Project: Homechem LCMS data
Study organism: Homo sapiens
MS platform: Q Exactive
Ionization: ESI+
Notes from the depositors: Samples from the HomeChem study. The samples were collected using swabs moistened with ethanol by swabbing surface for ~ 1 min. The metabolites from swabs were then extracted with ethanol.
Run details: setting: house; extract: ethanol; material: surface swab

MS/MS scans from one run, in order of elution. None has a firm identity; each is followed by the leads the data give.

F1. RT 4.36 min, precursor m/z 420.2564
[81.0698, 14] [C6H9+] [83.0856, 27] [C6H11+] [93.0698, 11] [C7H9+] [95.0855, 100] [C7H11+] [97.1012, 36] [C7H13+] [107.0854, 16] [C8H11+] [109.1010, 25] [C8H13+] [111.0802, 16] [C7H11O+] [125.0961, 68] [141.0917, 9] [C8H13O2+] [157.0852, 10] [C8H13O3+] [159.1011, 19] [C8H15O3+] [171.1012, 10] [C9H15O3+] [175.0957, 15] [C8H15O4+] [189.1121, 53] [C9H17O4+] [213.1122, 25] [C11H17O4+] [215.1279, 49] [C11H19O4+] [227.1279, 87] [C12H19O4+] [229.1441, 23] [C12H21O4+] [231.1220, 17] [C11H19O5+] [245.1383, 54] [C12H21O5+] [385.2221, 76] [C20H33O7+ (loss of H2O + NH3)].
Interpretation: Best ion formula, uncertain: C20H38NO8+.

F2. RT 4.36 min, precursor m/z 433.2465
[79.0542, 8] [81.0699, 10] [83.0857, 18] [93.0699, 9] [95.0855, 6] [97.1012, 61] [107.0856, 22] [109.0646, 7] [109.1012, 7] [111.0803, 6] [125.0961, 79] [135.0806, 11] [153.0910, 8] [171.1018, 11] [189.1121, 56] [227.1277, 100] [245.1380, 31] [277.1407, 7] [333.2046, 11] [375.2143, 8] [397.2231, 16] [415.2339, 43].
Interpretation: Reads as magnesium adduct ion (MgC18H39N3O5S+). Estimated probability 0.54.

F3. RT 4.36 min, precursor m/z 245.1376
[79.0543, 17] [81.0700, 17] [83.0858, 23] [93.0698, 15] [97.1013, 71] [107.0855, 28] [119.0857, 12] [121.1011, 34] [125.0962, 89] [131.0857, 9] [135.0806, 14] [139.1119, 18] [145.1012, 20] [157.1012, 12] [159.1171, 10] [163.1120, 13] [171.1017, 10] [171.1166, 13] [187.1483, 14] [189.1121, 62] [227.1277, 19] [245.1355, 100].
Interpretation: Precursor loses H2O to 227.1277, C6H10O5 to 83.0858. Formula candidates: C12H21O5+ (score 0.88, explains 92%). The first would be C12H20O5 as [M+H]+. Assuming C12H21O5+: peaks explained: 227.1277 C12H19O4+, 189.1121 C9H17O4+, 171.1017 C9H15O3+, 163.1120 C11H15O+, 145.1012 C11H13+, 139.1119 C9H15O+, 135.0806 C9H11O+, 131.0857 C10H11+, 119.0857 C9H11+, 107.0855 C8H11+, 97.1013 C7H13+, 93.0698 C7H9+, 83.0858 C6H11+, 81.0700 C6H9+, 79.0543 C6H7+. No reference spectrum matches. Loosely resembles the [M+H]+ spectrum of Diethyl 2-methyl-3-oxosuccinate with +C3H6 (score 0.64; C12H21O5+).

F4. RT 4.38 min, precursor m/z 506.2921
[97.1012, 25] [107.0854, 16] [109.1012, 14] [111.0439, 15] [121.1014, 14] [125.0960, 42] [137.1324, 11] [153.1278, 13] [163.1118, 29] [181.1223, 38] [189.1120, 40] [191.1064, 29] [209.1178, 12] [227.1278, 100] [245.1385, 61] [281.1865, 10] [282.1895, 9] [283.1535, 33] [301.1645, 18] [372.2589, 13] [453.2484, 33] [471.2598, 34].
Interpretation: By mass alone: 163.1118 C11H15O+, 153.1278 C10H17O+, 137.1324 C10H17+, 111.0439 C6H7O2+, 109.1012 C8H13+, 107.0854 C8H11+, 97.1012 C7H13+. No confident formula. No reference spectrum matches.

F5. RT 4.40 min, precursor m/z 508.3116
[83.0493, 8] [C5H7O+] [101.0597, 36] [C5H9O2+] [111.0441, 64] [C6H7O2+] [125.0962, 2] [129.0546, 79] [C6H9O3+] [147.0651, 51] [C6H11O4+] [183.1016, 22] [C10H15O3+] [201.1120, 100] [C10H17O4+ from *C(=O)CCCCC(=O)OCCCCO] [219.1230, 2] [255.1597, 3] [273.1693, 2] [311.1482, 3] [329.1596, 18] [347.1693, 3] [401.2171, 14].
Interpretation: [M+NH4]+ of C24H42O10, probably O=C(CCCCC(=O)OCCCCOC(=O)CCCCC(=O)OCCCCO)OCCCCO. Likely class: Carboxylic acids and derivatives. Estimated probability 0.78.
Ranked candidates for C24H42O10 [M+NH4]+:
O=C(CCCCC(=O)OCCCCOC(=O)CCCCC(=O)OCCCCO)OCCCCO (78%)
none of these (22%)

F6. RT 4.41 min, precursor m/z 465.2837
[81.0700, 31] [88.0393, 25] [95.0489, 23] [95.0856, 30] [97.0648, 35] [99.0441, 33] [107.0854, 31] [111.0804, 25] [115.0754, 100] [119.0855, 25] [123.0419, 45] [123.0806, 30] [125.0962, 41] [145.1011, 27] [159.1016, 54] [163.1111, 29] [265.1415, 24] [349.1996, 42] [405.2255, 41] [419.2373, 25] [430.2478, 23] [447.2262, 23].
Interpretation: Precursor loses H2O + NH3 to 430.2478. By mass alone: 159.1016 C8H15O3+, 145.1011 C11H13+, 123.0806 C8H11O+, 119.0855 C9H11+, 115.0754 C6H11O2+, 111.0804 C7H11O+, 107.0854 C8H11+, 99.0441 C5H7O2+, 97.0648 C6H9O+, 95.0856 C7H11+, 88.0393 C3H6NO2+, 81.0700 C6H9+. No confident formula. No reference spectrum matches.

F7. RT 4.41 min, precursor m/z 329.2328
[81.0701, 100] [C6H9+] [93.0699, 62] [C7H9+] [95.0856, 91] [C7H11+] [97.1017, 51] [C7H13+] [105.0697, 62] [C8H9+] [107.0854, 58] [C8H11+] [109.0648, 58] [C7H9O+] [109.1012, 81] [C8H13+] [119.0854, 69] [C9H11+] [121.0650, 51] [C8H9O+] [121.1010, 60] [123.0804, 62] [C8H11O+] [125.0966, 52] [133.1011, 63] [C10H13+] [145.1010, 72] [C11H13+] [147.1170, 66] [C11H15+] [149.0958, 51] [C10H13O+] [157.1011, 60] [C12H13+] [159.1165, 58] [C12H15+] [163.1115, 50] [C11H15O+] [171.1174, 52] [C13H15+] [311.1637, 82].
Interpretation: Likely formula C18H32O5 ([M+H]+, ion C18H33O5+). A better scan would help confirm this. Estimated probability 0.78.

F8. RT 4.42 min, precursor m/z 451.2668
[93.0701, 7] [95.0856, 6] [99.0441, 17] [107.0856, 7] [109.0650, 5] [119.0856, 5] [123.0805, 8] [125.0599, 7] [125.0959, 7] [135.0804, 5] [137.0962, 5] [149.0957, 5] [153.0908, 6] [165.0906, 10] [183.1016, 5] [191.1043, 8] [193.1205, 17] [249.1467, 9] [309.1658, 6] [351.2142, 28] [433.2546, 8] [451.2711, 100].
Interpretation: Formula candidates: C23H40NaO7+ (score 0.57, explains 100%). The first would be C23H40O7 as [M+Na]+. Assuming C23H40NaO7+: fragment formulas: 433.2546 C23H38NaO6+, 351.2142 C18H32NaO5+, 309.1658 C15H26NaO5+, 249.1467 C13H22NaO3+, 193.1205 C10H18NaO2+, 191.1043 C10H16NaO2+, 183.1016 C10H15O3+, 165.0906 C10H13O2+, 153.0908 C9H13O2+, 149.0957 C10H13O+, 137.0962 C9H13O+, 135.0804 C9H11O+, 125.0599 C7H9O2+, 123.0805 C8H11O+, 119.0856 C9H11+, 109.0650 C7H9O+, 107.0856 C8H11+, 99.0441 C5H7O2+, 95.0856 C7H11+, 93.0701 C7H9+. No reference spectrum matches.

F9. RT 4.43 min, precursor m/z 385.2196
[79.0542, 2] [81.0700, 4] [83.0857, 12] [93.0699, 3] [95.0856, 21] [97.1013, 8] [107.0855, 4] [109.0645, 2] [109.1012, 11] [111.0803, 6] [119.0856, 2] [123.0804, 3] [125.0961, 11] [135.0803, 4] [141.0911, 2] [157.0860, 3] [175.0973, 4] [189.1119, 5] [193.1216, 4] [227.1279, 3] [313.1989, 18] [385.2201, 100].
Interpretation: By mass alone: 157.0860 C8H13O3+, 141.0911 C8H13O2+, 135.0803 C9H11O+, 123.0804 C8H11O+, 119.0856 C9H11+, 111.0803 C7H11O+, 109.1012 C8H13+, 107.0855 C8H11+, 97.1013 C7H13+, 95.0856 C7H11+, 93.0699 C7H9+, 83.0857 C6H11+, 81.0700 C6H9+, 79.0542 C6H7+. Formula candidates: C18H34NaO7+ (score 0.09, explains 96%). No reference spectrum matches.

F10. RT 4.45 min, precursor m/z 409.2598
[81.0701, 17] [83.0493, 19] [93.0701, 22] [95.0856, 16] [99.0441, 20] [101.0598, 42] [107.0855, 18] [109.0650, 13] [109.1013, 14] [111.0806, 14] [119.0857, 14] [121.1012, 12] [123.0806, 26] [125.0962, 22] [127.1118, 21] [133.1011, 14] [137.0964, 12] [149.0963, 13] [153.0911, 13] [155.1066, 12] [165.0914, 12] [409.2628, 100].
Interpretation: Formula candidates: C23H37O6+ (score 0.81, explains 100%); C24H33N4O2+ (score 0.15, explains 100%). Assuming C23H37O6+: assigned ions: 165.0914 C10H13O2+, 155.1066 C9H15O2+, 153.0911 C9H13O2+, 149.0963 C10H13O+, 137.0964 C9H13O+, 133.1011 C10H13+, 127.1118 C8H15O+, 123.0806 C8H11O+, 119.0857 C9H11+, 111.0806 C7H11O+, 109.1013 C8H13+, 109.0650 C7H9O+, 107.0855 C8H11+, 101.0598 C5H9O2+, 99.0441 C5H7O2+, 95.0856 C7H11+, 93.0701 C7H9+, 83.0493 C5H7O+, 81.0701 C6H9+. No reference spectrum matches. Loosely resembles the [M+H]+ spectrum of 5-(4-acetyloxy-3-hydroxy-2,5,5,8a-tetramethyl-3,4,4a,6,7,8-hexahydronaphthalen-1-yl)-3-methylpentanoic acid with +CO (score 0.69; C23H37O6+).

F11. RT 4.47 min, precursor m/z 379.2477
[93.0700, 6] [C7H9+] [95.0856, 5] [C7H11+] [105.0700, 4] [C8H9+] [107.0856, 7] [C8H11+] [109.0650, 5] [C7H9O+] [119.0856, 4] [C9H11+] [121.1011, 6] [123.0804, 5] [C8H11O+] [125.0598, 5] [C7H9O2+] [125.0962, 6] [127.1114, 4] [C8H15O+] [133.1012, 5] [C10H13+] [135.0804, 5] [C9H11O+] [149.0962, 5] [C10H13O+] [163.1118, 5] [C11H15O+] [183.1378, 4] [C11H19O2+] [191.1055, 6] [209.1173, 17] [C12H17O3+] [251.1256, 12] [335.2199, 4] [361.2367, 4] [C22H33O4+ (loss of H2O)] [379.2470, 100] [C22H35O5+ (precursor)].
Interpretation: Likely formula C22H34O5 ([M+H]+, ion C22H35O5+). Estimated probability 0.82.

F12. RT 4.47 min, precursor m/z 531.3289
[81.0701, 13] [C6H9+] [83.0493, 7] [C5H7O+] [91.0754, 38] [C4H11O2+] [93.0698, 8] [C7H9+] [95.0856, 17] [C7H11+] [101.0598, 19] [C5H9O2+] [107.0853, 10] [C8H11+] [111.0442, 28] [C6H7O2+] [123.1167, 6] [C9H15+] [125.0961, 16] [129.0546, 69] [C6H9O3+] [137.1326, 68] [C10H17+] [147.0653, 68] [C6H11O4+] [165.0905, 7] [C10H13O2+] [180.1386, 25] [C11H18NO+] [197.1648, 71] [C11H21N2O+] [198.1489, 58] [C11H20NO2+] [201.1116, 13] [C10H17O4+] [241.1552, 17] [C12H21N2O3+] [295.2019, 100] [C16H27N2O3+] [313.2118, 44] [C16H29N2O4+] [415.2822, 33].
Interpretation: Best ion formula, uncertain: C26H47N2O9+. Estimated probability 0.56.

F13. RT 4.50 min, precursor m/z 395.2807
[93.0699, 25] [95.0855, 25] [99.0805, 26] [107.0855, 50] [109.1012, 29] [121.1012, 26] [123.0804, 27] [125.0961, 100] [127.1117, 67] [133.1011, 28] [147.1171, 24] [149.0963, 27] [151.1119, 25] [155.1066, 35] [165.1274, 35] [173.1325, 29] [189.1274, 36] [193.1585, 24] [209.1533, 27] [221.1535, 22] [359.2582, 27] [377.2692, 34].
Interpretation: Precursor loses H2O to 377.2692. Formula candidates: C23H39O5+ (score 0.76, explains 100%); C24H35N4O+ (score 0.22, explains 86%). Assuming C23H39O5+: assigned ions: 377.2692 C23H37O4+, 359.2582 C23H35O3+, 221.1535 C14H21O2+, 209.1533 C13H21O2+, 193.1585 C13H21O+, 189.1274 C13H17O+, 173.1325 C13H17+, 165.1274 C11H17O+, 155.1066 C9H15O2+, 151.1119 C10H15O+, 149.0963 C10H13O+, 147.1171 C11H15+, 133.1011 C10H13+, 127.1117 C8H15O+, 123.0804 C8H11O+, 109.1012 C8H13+, 107.0855 C8H11+, 99.0805 C6H11O+, 95.0855 C7H11+, 93.0699 C7H9+. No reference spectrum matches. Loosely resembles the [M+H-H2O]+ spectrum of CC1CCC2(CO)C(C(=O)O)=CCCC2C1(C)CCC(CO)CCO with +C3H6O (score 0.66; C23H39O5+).

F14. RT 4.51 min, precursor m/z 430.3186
[93.0699, 15] [C7H9+] [97.1012, 21] [C7H13+] [99.0440, 23] [C5H7O2+] [107.0855, 22] [C8H11+] [121.1012, 27] [123.0803, 16] [C8H11O+] [125.0961, 84] [127.1115, 29] [C8H15O+] [133.1010, 22] [C10H13+] [135.0800, 16] [C9H11O+] [139.1120, 23] [C9H15O+] [151.1116, 19] [C10H15O+] [155.1062, 26] [C9H15O2+] [165.1278, 19] [C11H17O+] [189.1277, 20] [C13H17O+] [193.1584, 16] [C13H21O+] [221.1530, 27] [C14H21O2+] [265.1798, 18] [341.2475, 20] [C23H33O2+ (loss of H11NO4)] [359.2593, 30] [C23H35O3+ (loss of H9NO3)] [377.2691, 100] [C23H37O4+ (loss of 2 H2O + NH3)] [395.2801, 60] [C23H39O5+ (loss of H2O + NH3)].
Interpretation: Best ion formula, uncertain: C23H44NO6+. A better scan would help confirm this. Estimated probability 0.58.

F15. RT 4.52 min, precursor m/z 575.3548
[81.0702, 8] [C6H9+] [88.0394, 22] [C3H6NO2+] [95.0854, 8] [C7H11+] [101.0598, 25] [C5H9O2+] [106.0499, 14] [C3H8NO3+] [111.0441, 35] [C6H7O2+] [118.0499, 45] [C4H8NO3+] [123.1168, 5] [C9H15+] [129.0546, 81] [C6H9O3+] [137.1325, 36] [C10H17+] [147.0652, 100] [C6H11O4+] [173.0811, 6] [C8H13O4+] [180.1383, 59] [C11H18NO+] [201.1121, 15] [C10H17O4+] [219.1225, 6] [C10H19O5+] [223.1441, 5] [C12H19N2O2+] [242.1753, 28] [C13H24NO3+] [245.1390, 5] [C12H21O5+] [267.1704, 16] [C14H23N2O3+] [285.1810, 44] [C14H25N2O4+] [291.1808, 5] [C14H27O6+] [295.2016, 32] [C16H27N2O3+].
Interpretation: Likely formula C28H50N2O10 ([M+H]+, ion C28H51N2O10+). Estimated probability 0.81.
